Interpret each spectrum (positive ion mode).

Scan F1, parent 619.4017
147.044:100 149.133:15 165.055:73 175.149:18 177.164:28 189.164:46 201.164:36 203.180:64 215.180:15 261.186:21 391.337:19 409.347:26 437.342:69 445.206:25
Tentatively 3-O-cis-Coumaroylmaslinic acid, CC1(C)CCC2(C(=O)O)CCC3(C)C(=CCC4C5(C)CC(O)C(OC(=O)C=Cc6ccc(O)cc6)C(C)(C)C5CCC43C)C2C1 or a related isomer (C39H54O6, [M+H]+). Class: Prenol lipids. It comes off at 443 s.
Candidates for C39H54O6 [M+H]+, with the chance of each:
3-O-cis-Coumaroylmaslinic acid, CC1(C)CCC2(C(=O)O)CCC3(C)C(=CCC4C5(C)CC(O)C(OC(=O)C=Cc6ccc(O)cc6)C(C)(C)C5CCC43C)C2C1, p=0.17
CC1CCC2(C(=O)O)CCC3(C)C(=CCC4C5(C)CC(O)C(OC(=O)C=Cc6ccc(O)cc6)C(C)(C)C5CCC43C)C2C1C, p=0.09
not listed, p=0.74
Peak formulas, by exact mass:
437.342: C30H45O2+
409.347: C29H45O+
391.337: C29H43+
261.186: C17H25O2+
215.180: C16H23+
203.180: C15H23+
201.164: C15H21+
189.164: C14H21+
177.164: C13H21+
175.149: C13H19+
165.055: C9H9O3+
149.133: C11H17+
147.044: C9H7O2+

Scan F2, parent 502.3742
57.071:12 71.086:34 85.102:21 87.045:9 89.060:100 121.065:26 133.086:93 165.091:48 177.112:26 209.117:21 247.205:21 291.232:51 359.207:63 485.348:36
Tentatively CCCCCCCCCc1ccc(OCCOCCOCCOCCOCCOCCO)cc1 or a related isomer (C27H48O7, [M+NH4]+). Class: Benzene and substituted derivatives. It comes off at 439 s.
Candidates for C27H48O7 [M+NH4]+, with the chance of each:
CCCCCCC(C)(C)c1ccc(OCCOCCOCCOCCOCCOCCO)cc1, p=0.21
CCCCCCCCCc1ccc(OCCOCCOCCOCCOCCOCCO)cc1, p=0.14
not listed, p=0.65
Peak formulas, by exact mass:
485.348: C27H49O7+
359.207: C18H31O7+
247.205: C17H27O+
209.117: C12H17O3+
165.091: C10H13O2+
121.065: C8H9O+
87.045: C4H7O2+
85.102: C6H13+
71.086: C5H11+
57.071: C4H9+

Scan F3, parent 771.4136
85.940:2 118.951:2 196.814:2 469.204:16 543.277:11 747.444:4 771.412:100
C37H64NaO15+; most likely C37H64O15 as [M+Na]+. No structure assigned. This scan alone may not settle the call. It comes off at 432 s.
Peak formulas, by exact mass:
771.412: C37H64NaO15+ (precursor)
543.277: C25H44NaO11+
469.204: C21H34NaO10+

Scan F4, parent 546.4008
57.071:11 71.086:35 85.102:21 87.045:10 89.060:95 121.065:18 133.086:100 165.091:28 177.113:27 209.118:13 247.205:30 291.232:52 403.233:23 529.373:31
Tentatively CCCCCCCCCc1ccc(OCCOCCOCCOCCOCCOCCOCCO)cc1 or a related isomer (C29H52O8, [M+NH4]+). Class: Benzene and substituted derivatives. It comes off at 438 s.
Candidates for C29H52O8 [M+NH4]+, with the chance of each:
CCCCCCCCCc1ccc(OCCOCCOCCOCCOCCOCCOCCO)cc1, p=0.22
CCCCCCC(C)(C)c1ccc(OCCOCCOCCOCCOCCOCCOCCO)cc1, p=0.18
not listed, p=0.60
Peak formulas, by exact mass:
529.373: C29H53O8+
403.233: C20H35O8+
291.232: C19H31O2+
247.205: C17H27O+
209.118: C12H17O3+
165.091: C10H13O2+
121.065: C8H9O+
87.045: C4H7O2+
85.102: C6H13+
71.086: C5H11+
57.071: C4H9+

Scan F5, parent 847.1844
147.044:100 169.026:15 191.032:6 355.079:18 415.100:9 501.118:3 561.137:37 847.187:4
Tentatively CC(=O)OC1C(COC(=O)C=Cc2ccc(O)cc2)OC(Oc2c(-c3ccc(O)cc3)oc3cc(O)cc(O)c3c2=O)C(OC(=O)C=Cc2ccc(O)cc2)C1OC(C)=O or a related isomer (C43H36O17, [M+Na]+). Class: Flavonoids. It comes off at 440 s.
Candidates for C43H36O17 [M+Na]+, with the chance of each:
CC(=O)OC1C(COC(=O)C=Cc2ccc(O)cc2)OC(Oc2c(-c3ccc(O)cc3)oc3cc(O)cc(O)c3c2=O)C(OC(=O)C=Cc2ccc(O)cc2)C1OC(C)=O, p=0.31
CC(=O)OC1C(Oc2c(-c3ccc(O)cc3)oc3cc(O)cc(O)c3c2=O)OC(COC(=O)C=Cc2ccc(O)cc2)C(OC(=O)C=Cc2ccc(O)cc2)C1OC(C)=O, p=0.25
CC(=O)OCC1OC(Oc2c(-c3ccc(O)cc3)oc3cc(O)cc(O)c3c2=O)C(OC(=O)C=Cc2ccc(O)cc2)C(OC(C)=O)C1OC(=O)C=Cc1ccc(O)cc1, p=0.10
not listed, p=0.34
Peak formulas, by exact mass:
847.187: C43H36NaO17+ (precursor)
415.100: C19H20NaO9+
355.079: C17H16NaO7+
191.032: C8H8NaO4+
169.026: C9H6NaO2+
147.044: C9H7O2+

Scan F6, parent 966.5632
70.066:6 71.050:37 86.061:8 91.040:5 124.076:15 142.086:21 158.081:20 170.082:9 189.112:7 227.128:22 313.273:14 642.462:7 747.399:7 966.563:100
Tentative composition C47H84NO19+. Class: Steroids and steroid derivatives. It comes off at 440 s.
Peak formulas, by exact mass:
966.563: C47H84NO19+ (precursor)
747.399: C33H63O18+
642.462: C35H64NO9+
313.273: C19H37O3+
227.128: C12H19O4+
189.112: C9H17O4+
170.082: C8H12NO3+
158.081: C7H12NO3+
91.040: C3H7O3+
71.050: C4H7O+

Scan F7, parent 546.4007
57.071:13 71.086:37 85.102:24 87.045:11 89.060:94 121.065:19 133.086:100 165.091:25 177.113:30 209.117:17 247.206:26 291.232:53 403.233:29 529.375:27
Tentatively CCCCCCCCCc1ccc(OCCOCCOCCOCCOCCOCCOCCO)cc1 or a related isomer (C29H52O8, [M+NH4]+). Class: Benzene and substituted derivatives. It comes off at 434 s.
Candidates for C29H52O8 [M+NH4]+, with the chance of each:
CCCCCCCCCc1ccc(OCCOCCOCCOCCOCCOCCOCCO)cc1, p=0.22
CCCCCCC(C)(C)c1ccc(OCCOCCOCCOCCOCCOCCOCCO)cc1, p=0.18
not listed, p=0.60
Peak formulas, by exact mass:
529.375: C29H53O8+
403.233: C20H35O8+
291.232: C19H31O2+
247.206: C17H27O+
209.117: C12H17O3+
165.091: C10H13O2+
121.065: C8H9O+
87.045: C4H7O2+
85.102: C6H13+
71.086: C5H11+
57.071: C4H9+

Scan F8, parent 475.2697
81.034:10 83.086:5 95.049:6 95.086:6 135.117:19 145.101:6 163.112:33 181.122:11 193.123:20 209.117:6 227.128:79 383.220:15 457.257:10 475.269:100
Tentative composition C27H39O7+. It comes off at 433 s.
Peak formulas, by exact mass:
475.269: C27H39O7+ (precursor)
227.128: C12H19O4+
209.117: C12H17O3+
193.123: C12H17O2+
181.122: C11H17O2+
163.112: C11H15O+
145.101: C11H13+
135.117: C10H15+
95.086: C7H11+
95.049: C6H7O+
83.086: C6H11+
81.034: C5H5O+

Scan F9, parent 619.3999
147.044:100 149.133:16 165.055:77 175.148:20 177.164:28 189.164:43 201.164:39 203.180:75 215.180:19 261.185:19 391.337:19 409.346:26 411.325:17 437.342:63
Tentatively 3-O-cis-Coumaroylmaslinic acid, CC1(C)CCC2(C(=O)O)CCC3(C)C(=CCC4C5(C)CC(O)C(OC(=O)C=Cc6ccc(O)cc6)C(C)(C)C5CCC43C)C2C1 or a related isomer (C39H54O6, [M+H]+). Class: Prenol lipids. It comes off at 439 s.
Candidates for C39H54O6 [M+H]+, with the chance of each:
3-O-cis-Coumaroylmaslinic acid, CC1(C)CCC2(C(=O)O)CCC3(C)C(=CCC4C5(C)CC(O)C(OC(=O)C=Cc6ccc(O)cc6)C(C)(C)C5CCC43C)C2C1, p=0.17
CC1CCC2(C(=O)O)CCC3(C)C(=CCC4C5(C)CC(O)C(OC(=O)C=Cc6ccc(O)cc6)C(C)(C)C5CCC43C)C2C1C, p=0.09
not listed, p=0.74
Peak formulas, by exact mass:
437.342: C30H45O2+
411.325: C28H43O2+
409.346: C29H45O+
391.337: C29H43+
261.185: C17H25O2+
215.180: C16H23+
203.180: C15H23+
201.164: C15H21+
189.164: C14H21+
177.164: C13H21+
175.148: C13H19+
165.055: C9H9O3+
149.133: C11H17+
147.044: C9H7O2+

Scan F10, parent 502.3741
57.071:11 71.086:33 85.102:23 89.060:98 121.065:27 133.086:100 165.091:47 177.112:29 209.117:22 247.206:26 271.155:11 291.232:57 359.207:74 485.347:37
Tentatively CCCCCCCCCc1ccc(OCCOCCOCCOCCOCCOCCO)cc1 or a related isomer (C27H48O7, [M+NH4]+). Class: Benzene and substituted derivatives. It comes off at 435 s.
Candidates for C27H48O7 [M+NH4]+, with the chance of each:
CCCCCCC(C)(C)c1ccc(OCCOCCOCCOCCOCCOCCO)cc1, p=0.21
CCCCCCCCCc1ccc(OCCOCCOCCOCCOCCOCCO)cc1, p=0.14
not listed, p=0.65
Peak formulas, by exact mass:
485.347: C27H49O7+
359.207: C18H31O7+
271.155: C14H23O5+
247.206: C17H27O+
209.117: C12H17O3+
165.091: C10H13O2+
121.065: C8H9O+
85.102: C6H13+
71.086: C5H11+
57.071: C4H9+

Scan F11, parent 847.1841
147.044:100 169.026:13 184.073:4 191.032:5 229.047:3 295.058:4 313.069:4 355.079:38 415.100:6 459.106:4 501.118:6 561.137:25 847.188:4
Tentatively CC(=O)OC1C(COC(=O)C=Cc2ccc(O)cc2)OC(Oc2c(-c3ccc(O)cc3)oc3cc(O)cc(O)c3c2=O)C(OC(=O)C=Cc2ccc(O)cc2)C1OC(C)=O or a related isomer (C43H36O17, [M+Na]+). Class: Flavonoids. It comes off at 443 s.
Candidates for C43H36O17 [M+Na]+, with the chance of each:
CC(=O)OC1C(COC(=O)C=Cc2ccc(O)cc2)OC(Oc2c(-c3ccc(O)cc3)oc3cc(O)cc(O)c3c2=O)C(OC(=O)C=Cc2ccc(O)cc2)C1OC(C)=O, p=0.31
CC(=O)OC1C(Oc2c(-c3ccc(O)cc3)oc3cc(O)cc(O)c3c2=O)OC(COC(=O)C=Cc2ccc(O)cc2)C(OC(=O)C=Cc2ccc(O)cc2)C1OC(C)=O, p=0.25
CC(=O)OCC1OC(Oc2c(-c3ccc(O)cc3)oc3cc(O)cc(O)c3c2=O)C(OC(=O)C=Cc2ccc(O)cc2)C(OC(C)=O)C1OC(=O)C=Cc1ccc(O)cc1, p=0.10
not listed, p=0.34
Peak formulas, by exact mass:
847.188: C43H36NaO17+ (precursor)
459.106: C24H20NaO8+
415.100: C19H20NaO9+
355.079: C17H16NaO7+
313.069: C15H14NaO6+
191.032: C8H8NaO4+
169.026: C9H6NaO2+
147.044: C9H7O2+

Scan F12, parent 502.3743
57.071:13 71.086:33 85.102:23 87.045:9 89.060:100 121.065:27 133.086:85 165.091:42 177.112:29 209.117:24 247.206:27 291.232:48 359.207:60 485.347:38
Tentatively CCCCCCCCCc1ccc(OCCOCCOCCOCCOCCOCCO)cc1 or a related isomer (C27H48O7, [M+NH4]+). Class: Benzene and substituted derivatives. It comes off at 438 s.
Candidates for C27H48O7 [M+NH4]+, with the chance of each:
CCCCCCC(C)(C)c1ccc(OCCOCCOCCOCCOCCOCCO)cc1, p=0.21
CCCCCCCCCc1ccc(OCCOCCOCCOCCOCCOCCO)cc1, p=0.14
not listed, p=0.65
Peak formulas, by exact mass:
485.347: C27H49O7+
359.207: C18H31O7+
247.206: C17H27O+
209.117: C12H17O3+
165.091: C10H13O2+
121.065: C8H9O+
87.045: C4H7O2+
85.102: C6H13+
71.086: C5H11+
57.071: C4H9+

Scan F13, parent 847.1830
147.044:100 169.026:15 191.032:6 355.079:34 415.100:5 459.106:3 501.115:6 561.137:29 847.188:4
Tentatively CC(=O)OC1C(COC(=O)C=Cc2ccc(O)cc2)OC(Oc2c(-c3ccc(O)cc3)oc3cc(O)cc(O)c3c2=O)C(OC(=O)C=Cc2ccc(O)cc2)C1OC(C)=O or a related isomer (C43H36O17, [M+Na]+). Class: Flavonoids. It comes off at 441 s.
Candidates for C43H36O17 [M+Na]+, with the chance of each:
CC(=O)OC1C(COC(=O)C=Cc2ccc(O)cc2)OC(Oc2c(-c3ccc(O)cc3)oc3cc(O)cc(O)c3c2=O)C(OC(=O)C=Cc2ccc(O)cc2)C1OC(C)=O, p=0.31
CC(=O)OC1C(Oc2c(-c3ccc(O)cc3)oc3cc(O)cc(O)c3c2=O)OC(COC(=O)C=Cc2ccc(O)cc2)C(OC(=O)C=Cc2ccc(O)cc2)C1OC(C)=O, p=0.25
CC(=O)OCC1OC(Oc2c(-c3ccc(O)cc3)oc3cc(O)cc(O)c3c2=O)C(OC(=O)C=Cc2ccc(O)cc2)C(OC(C)=O)C1OC(=O)C=Cc1ccc(O)cc1, p=0.10
not listed, p=0.34
Peak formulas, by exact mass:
847.188: C43H36NaO17+ (precursor)
415.100: C19H20NaO9+
355.079: C17H16NaO7+
191.032: C8H8NaO4+
169.026: C9H6NaO2+
147.044: C9H7O2+

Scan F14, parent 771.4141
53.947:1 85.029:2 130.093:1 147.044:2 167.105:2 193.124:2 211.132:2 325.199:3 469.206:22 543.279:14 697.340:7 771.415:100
C37H64NaO15+; most likely C37H64O15 as [M+Na]+. No structure assigned. It comes off at 431 s.
Peak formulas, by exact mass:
771.415: C37H64NaO15+ (precursor)
697.340: C33H54NaO14+
325.199: C16H30NaO5+
211.132: C10H20NaO3+
167.105: C8H16NaO2+
147.044: C9H7O2+
85.029: C4H5O2+

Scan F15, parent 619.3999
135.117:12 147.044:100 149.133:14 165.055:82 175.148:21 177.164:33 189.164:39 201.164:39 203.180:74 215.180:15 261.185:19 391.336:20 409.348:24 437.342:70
Tentatively 3-O-cis-Coumaroylmaslinic acid, CC1(C)CCC2(C(=O)O)CCC3(C)C(=CCC4C5(C)CC(O)C(OC(=O)C=Cc6ccc(O)cc6)C(C)(C)C5CCC43C)C2C1 or a related isomer (C39H54O6, [M+H]+). Class: Prenol lipids. It comes off at 438 s.
Candidates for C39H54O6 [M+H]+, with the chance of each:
3-O-cis-Coumaroylmaslinic acid, CC1(C)CCC2(C(=O)O)CCC3(C)C(=CCC4C5(C)CC(O)C(OC(=O)C=Cc6ccc(O)cc6)C(C)(C)C5CCC43C)C2C1, p=0.17
CC1CCC2(C(=O)O)CCC3(C)C(=CCC4C5(C)CC(O)C(OC(=O)C=Cc6ccc(O)cc6)C(C)(C)C5CCC43C)C2C1C, p=0.09
not listed, p=0.74
Peak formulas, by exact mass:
437.342: C30H45O2+
409.348: C29H45O+
391.336: C29H43+
261.185: C17H25O2+
215.180: C16H23+
203.180: C15H23+
201.164: C15H21+
189.164: C14H21+
177.164: C13H21+
175.148: C13H19+
165.055: C9H9O3+
149.133: C11H17+
147.044: C9H7O2+
135.117: C10H15+

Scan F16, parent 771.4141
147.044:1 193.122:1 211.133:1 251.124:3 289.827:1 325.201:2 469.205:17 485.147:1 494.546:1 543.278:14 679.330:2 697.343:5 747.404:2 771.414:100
C37H64NaO15+; most likely C37H64O15 as [M+Na]+. No structure assigned. It comes off at 436 s.
Peak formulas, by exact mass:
771.414: C37H64NaO15+ (precursor)
697.343: C33H54NaO14+
485.147: C16H30NaO15+
469.205: C21H34NaO10+
211.133: C12H19O3+
193.122: C12H17O2+
147.044: C9H7O2+

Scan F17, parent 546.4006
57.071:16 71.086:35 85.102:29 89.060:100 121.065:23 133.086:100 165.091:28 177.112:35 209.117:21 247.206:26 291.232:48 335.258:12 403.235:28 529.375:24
Tentatively CCCCCCCCCc1ccc(OCCOCCOCCOCCOCCOCCOCCO)cc1 or a related isomer (C29H52O8, [M+NH4]+). Class: Benzene and substituted derivatives. It comes off at 435 s.
Candidates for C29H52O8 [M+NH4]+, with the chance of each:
CCCCCCCCCc1ccc(OCCOCCOCCOCCOCCOCCOCCO)cc1, p=0.22
CCCCCCC(C)(C)c1ccc(OCCOCCOCCOCCOCCOCCOCCO)cc1, p=0.18
not listed, p=0.60
Peak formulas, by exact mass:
529.375: C29H53O8+
403.235: C20H35O8+
291.232: C19H31O2+
247.206: C17H27O+
209.117: C12H17O3+
165.091: C10H13O2+
121.065: C8H9O+
85.102: C6H13+
71.086: C5H11+
57.071: C4H9+

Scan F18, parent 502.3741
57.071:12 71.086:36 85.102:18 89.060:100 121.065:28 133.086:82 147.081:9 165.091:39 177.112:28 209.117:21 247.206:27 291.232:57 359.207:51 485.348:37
Tentatively CCCCCCCCCc1ccc(OCCOCCOCCOCCOCCOCCO)cc1 or a related isomer (C27H48O7, [M+NH4]+). Class: Benzene and substituted derivatives. It comes off at 442 s.
Candidates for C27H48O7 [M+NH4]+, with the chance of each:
CCCCCCC(C)(C)c1ccc(OCCOCCOCCOCCOCCOCCO)cc1, p=0.21
CCCCCCCCCc1ccc(OCCOCCOCCOCCOCCOCCO)cc1, p=0.14
not listed, p=0.65
Peak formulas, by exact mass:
485.348: C27H49O7+
359.207: C18H31O7+
247.206: C17H27O+
209.117: C12H17O3+
165.091: C10H13O2+
147.081: C10H11O+
121.065: C8H9O+
85.102: C6H13+
71.086: C5H11+
57.071: C4H9+

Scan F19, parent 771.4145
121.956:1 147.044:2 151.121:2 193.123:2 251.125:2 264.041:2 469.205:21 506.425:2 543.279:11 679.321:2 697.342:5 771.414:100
C37H64NaO15+; most likely C37H64O15 as [M+Na]+. No structure assigned. It comes off at 434 s.
Peak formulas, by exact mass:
771.414: C37H64NaO15+ (precursor)
697.342: C33H54NaO14+
469.205: C21H34NaO10+
251.125: C12H20NaO4+
193.123: C12H17O2+
147.044: C9H7O2+

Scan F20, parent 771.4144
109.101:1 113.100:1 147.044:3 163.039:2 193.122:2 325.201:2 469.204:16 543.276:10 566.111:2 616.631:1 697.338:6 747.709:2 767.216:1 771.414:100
C37H64NaO15+; most likely C37H64O15 as [M+Na]+. No structure assigned. It comes off at 437 s.
Peak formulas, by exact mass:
771.414: C37H64NaO15+ (precursor)
543.276: C25H44NaO11+
469.204: C21H34NaO10+
325.201: C18H29O5+
193.122: C12H17O2+
163.039: C9H7O3+
147.044: C9H7O2+
109.101: C8H13+

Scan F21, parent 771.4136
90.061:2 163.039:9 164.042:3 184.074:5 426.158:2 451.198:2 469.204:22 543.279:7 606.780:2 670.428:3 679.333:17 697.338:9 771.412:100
C37H64NaO15+; most likely C37H64O15 as [M+Na]+. No structure assigned. This scan alone may not settle the call. It comes off at 443 s.
Peak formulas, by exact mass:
771.412: C37H64NaO15+ (precursor)
469.204: C21H34NaO10+
184.074: C9H12O4+•
163.039: C9H7O3+

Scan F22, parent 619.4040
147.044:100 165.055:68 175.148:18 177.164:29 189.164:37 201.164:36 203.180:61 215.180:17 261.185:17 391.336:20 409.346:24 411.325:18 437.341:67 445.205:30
Candidate ion formulas, none certain: C36H59O6S+ (95% of fragment height). It comes off at 440 s.

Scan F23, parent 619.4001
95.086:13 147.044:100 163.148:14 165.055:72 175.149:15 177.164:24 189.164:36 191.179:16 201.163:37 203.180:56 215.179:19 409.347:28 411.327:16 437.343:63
Tentatively 3-O-cis-Coumaroylmaslinic acid, CC1(C)CCC2(C(=O)O)CCC3(C)C(=CCC4C5(C)CC(O)C(OC(=O)C=Cc6ccc(O)cc6)C(C)(C)C5CCC43C)C2C1 or a related isomer (C39H54O6, [M+H]+). Class: Prenol lipids. It comes off at 435 s.
Candidates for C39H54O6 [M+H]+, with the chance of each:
3-O-cis-Coumaroylmaslinic acid, CC1(C)CCC2(C(=O)O)CCC3(C)C(=CCC4C5(C)CC(O)C(OC(=O)C=Cc6ccc(O)cc6)C(C)(C)C5CCC43C)C2C1, p=0.17
CC1CCC2(C(=O)O)CCC3(C)C(=CCC4C5(C)CC(O)C(OC(=O)C=Cc6ccc(O)cc6)C(C)(C)C5CCC43C)C2C1C, p=0.09
not listed, p=0.74
Peak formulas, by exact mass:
437.343: C30H45O2+
411.327: C28H43O2+
409.347: C29H45O+
215.179: C16H23+
203.180: C15H23+
201.163: C15H21+
191.179: C14H23+
189.164: C14H21+
177.164: C13H21+
175.149: C13H19+
165.055: C9H9O3+
163.148: C12H19+
147.044: C9H7O2+
95.086: C7H11+

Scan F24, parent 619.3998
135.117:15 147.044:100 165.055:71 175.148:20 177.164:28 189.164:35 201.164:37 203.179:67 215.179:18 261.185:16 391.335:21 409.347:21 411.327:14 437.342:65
Tentatively 3-O-cis-Coumaroylmaslinic acid, CC1(C)CCC2(C(=O)O)CCC3(C)C(=CCC4C5(C)CC(O)C(OC(=O)C=Cc6ccc(O)cc6)C(C)(C)C5CCC43C)C2C1 or a related isomer (C39H54O6, [M+H]+). Class: Prenol lipids. It comes off at 436 s.
Candidates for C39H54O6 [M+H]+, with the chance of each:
3-O-cis-Coumaroylmaslinic acid, CC1(C)CCC2(C(=O)O)CCC3(C)C(=CCC4C5(C)CC(O)C(OC(=O)C=Cc6ccc(O)cc6)C(C)(C)C5CCC43C)C2C1, p=0.17
CC1CCC2(C(=O)O)CCC3(C)C(=CCC4C5(C)CC(O)C(OC(=O)C=Cc6ccc(O)cc6)C(C)(C)C5CCC43C)C2C1C, p=0.09
not listed, p=0.74
Peak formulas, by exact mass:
437.342: C30H45O2+
411.327: C28H43O2+
409.347: C29H45O+
391.335: C29H43+
261.185: C17H25O2+
215.179: C16H23+
203.179: C15H23+
201.164: C15H21+
189.164: C14H21+
177.164: C13H21+
175.148: C13H19+
165.055: C9H9O3+
147.044: C9H7O2+
135.117: C10H15+

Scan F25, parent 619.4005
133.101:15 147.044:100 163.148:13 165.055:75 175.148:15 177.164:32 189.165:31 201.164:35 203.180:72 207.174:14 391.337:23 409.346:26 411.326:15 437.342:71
Tentatively 3-O-cis-Coumaroylmaslinic acid, CC1(C)CCC2(C(=O)O)CCC3(C)C(=CCC4C5(C)CC(O)C(OC(=O)C=Cc6ccc(O)cc6)C(C)(C)C5CCC43C)C2C1 or a related isomer (C39H54O6, [M+H]+). Class: Prenol lipids. It comes off at 434 s.
Candidates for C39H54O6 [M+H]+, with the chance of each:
3-O-cis-Coumaroylmaslinic acid, CC1(C)CCC2(C(=O)O)CCC3(C)C(=CCC4C5(C)CC(O)C(OC(=O)C=Cc6ccc(O)cc6)C(C)(C)C5CCC43C)C2C1, p=0.17
CC1CCC2(C(=O)O)CCC3(C)C(=CCC4C5(C)CC(O)C(OC(=O)C=Cc6ccc(O)cc6)C(C)(C)C5CCC43C)C2C1C, p=0.09
not listed, p=0.74
Peak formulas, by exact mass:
437.342: C30H45O2+
411.326: C28H43O2+
409.346: C29H45O+
391.337: C29H43+
207.174: C14H23O+
203.180: C15H23+
201.164: C15H21+
189.165: C14H21+
177.164: C13H21+
175.148: C13H19+
165.055: C9H9O3+
163.148: C12H19+
147.044: C9H7O2+
133.101: C10H13+

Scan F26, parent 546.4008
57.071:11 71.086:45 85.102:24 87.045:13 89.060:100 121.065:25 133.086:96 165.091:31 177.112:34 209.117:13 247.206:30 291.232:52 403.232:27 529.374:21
Tentatively CCCCCCCCCc1ccc(OCCOCCOCCOCCOCCOCCOCCO)cc1 or a related isomer (C29H52O8, [M+NH4]+). Class: Benzene and substituted derivatives. It comes off at 433 s.
Candidates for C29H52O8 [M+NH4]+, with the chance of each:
CCCCCCCCCc1ccc(OCCOCCOCCOCCOCCOCCOCCO)cc1, p=0.22
CCCCCCC(C)(C)c1ccc(OCCOCCOCCOCCOCCOCCOCCO)cc1, p=0.18
not listed, p=0.60
Peak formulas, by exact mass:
529.374: C29H53O8+
403.232: C20H35O8+
291.232: C19H31O2+
247.206: C17H27O+
209.117: C12H17O3+
165.091: C10H13O2+
121.065: C8H9O+
87.045: C4H7O2+
85.102: C6H13+
71.086: C5H11+
57.071: C4H9+

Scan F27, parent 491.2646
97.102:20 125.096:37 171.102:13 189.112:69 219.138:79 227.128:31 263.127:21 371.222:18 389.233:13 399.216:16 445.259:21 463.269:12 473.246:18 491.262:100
Tentative composition C27H39O8+. It comes off at 431 s.
Peak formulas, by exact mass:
491.262: C27H39O8+ (precursor)
463.269: C26H39O7+
445.259: C26H37O6+
399.216: C24H31O5+
389.233: C23H33O5+
371.222: C23H31O4+
263.127: C15H19O4+
227.128: C12H19O4+
219.138: C14H19O2+
189.112: C9H17O4+
171.102: C9H15O3+
125.096: C8H13O+
97.102: C7H13+

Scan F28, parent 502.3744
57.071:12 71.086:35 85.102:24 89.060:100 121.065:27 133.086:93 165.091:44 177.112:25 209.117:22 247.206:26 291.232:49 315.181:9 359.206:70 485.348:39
Tentatively CCCCCCCCCc1ccc(OCCOCCOCCOCCOCCOCCO)cc1 or a related isomer (C27H48O7, [M+NH4]+). Class: Benzene and substituted derivatives. It comes off at 437 s.
Candidates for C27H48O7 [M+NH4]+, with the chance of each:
CCCCCCC(C)(C)c1ccc(OCCOCCOCCOCCOCCOCCO)cc1, p=0.21
CCCCCCCCCc1ccc(OCCOCCOCCOCCOCCOCCO)cc1, p=0.14
not listed, p=0.65
Peak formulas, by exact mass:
485.348: C27H49O7+
359.206: C18H31O7+
315.181: C16H27O6+
247.206: C17H27O+
209.117: C12H17O3+
165.091: C10H13O2+
121.065: C8H9O+
85.102: C6H13+
71.086: C5H11+
57.071: C4H9+

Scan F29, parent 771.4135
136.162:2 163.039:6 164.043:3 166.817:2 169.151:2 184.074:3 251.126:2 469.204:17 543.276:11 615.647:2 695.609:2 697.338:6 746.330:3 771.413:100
C37H64NaO15+; most likely C37H64O15 as [M+Na]+. No structure assigned. It comes off at 442 s.
Peak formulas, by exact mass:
771.413: C37H64NaO15+ (precursor)
543.276: C25H44NaO11+
469.204: C21H34NaO10+
251.126: C12H20NaO4+
184.074: C9H12O4+•
163.039: C9H7O3+

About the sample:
Organism or sample type: Quercus velutina
Instrument: Orbitrap Fusion
Study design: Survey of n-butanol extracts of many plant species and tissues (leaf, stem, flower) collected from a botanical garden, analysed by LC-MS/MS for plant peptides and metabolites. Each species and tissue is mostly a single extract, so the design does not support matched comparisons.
Setting: botanical garden, adult live plants
Material: leaf
Data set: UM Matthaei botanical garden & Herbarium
Tags: Plant peptides
Repository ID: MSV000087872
